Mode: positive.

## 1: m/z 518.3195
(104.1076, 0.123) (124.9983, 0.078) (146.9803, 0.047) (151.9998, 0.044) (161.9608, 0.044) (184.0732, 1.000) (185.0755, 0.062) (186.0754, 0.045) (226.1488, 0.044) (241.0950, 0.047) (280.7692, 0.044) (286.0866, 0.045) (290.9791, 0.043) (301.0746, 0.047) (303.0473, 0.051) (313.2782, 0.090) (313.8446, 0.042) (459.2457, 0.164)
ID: Precursor loses C3H9N to 459.2457. The ion is C24H50NNaO7P+. Likely class: Glycerophospholipids. A better scan would help confirm this. Confidence 0.98. Retention 8.8 min.

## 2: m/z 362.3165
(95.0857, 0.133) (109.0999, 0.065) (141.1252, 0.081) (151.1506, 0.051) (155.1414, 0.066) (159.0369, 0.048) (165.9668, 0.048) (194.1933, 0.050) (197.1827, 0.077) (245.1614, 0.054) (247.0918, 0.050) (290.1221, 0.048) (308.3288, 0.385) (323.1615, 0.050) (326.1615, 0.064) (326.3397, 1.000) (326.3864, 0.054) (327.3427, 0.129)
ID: Precursor loses HCl to 326.3397. Fragment formulas: 326.3397 C21H44NO+, 308.3288 C21H42N+, 95.0857 C7H11+. Ion formula probably C21H45ClNO+. Confidence 0.52. Retention 8.8 min.
Chance of each structure for C21H44ClNO [M+H]+: 18-(chloroamino)-4,6,9-trimethyloctadecan-1-ol, CC(CCCCCCCCCNCl)CCC(C)CC(C)CCCO (0.05); 6-chloro-4-(diethylamino)heptadecan-2-ol, CCCCCCCCCCCC(Cl)CC(CC(C)O)N(CC)CC (0.04); 6-chloro-4-(dimethylamino)nonadecan-2-ol, CCCCCCCCCCCCCC(Cl)CC(CC(C)O)N(C)C (0.03); other (0.88)

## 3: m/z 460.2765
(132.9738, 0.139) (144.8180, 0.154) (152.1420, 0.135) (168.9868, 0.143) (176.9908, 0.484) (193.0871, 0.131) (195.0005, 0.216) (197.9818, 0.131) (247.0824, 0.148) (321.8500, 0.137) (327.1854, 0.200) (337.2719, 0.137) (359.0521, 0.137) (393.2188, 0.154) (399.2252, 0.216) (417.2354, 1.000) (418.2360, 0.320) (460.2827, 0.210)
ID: A weak lead: LPE O-16:1, C21H44NO6P, [M+Na]+. Retention 8.9 min.

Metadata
Species: Homo sapiens
Mass spectrometer: maXis
Preparation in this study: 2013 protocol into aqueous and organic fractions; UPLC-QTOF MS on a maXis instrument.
Method: aqueous extract, maXis
Material: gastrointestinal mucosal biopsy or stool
Title: Human dataset
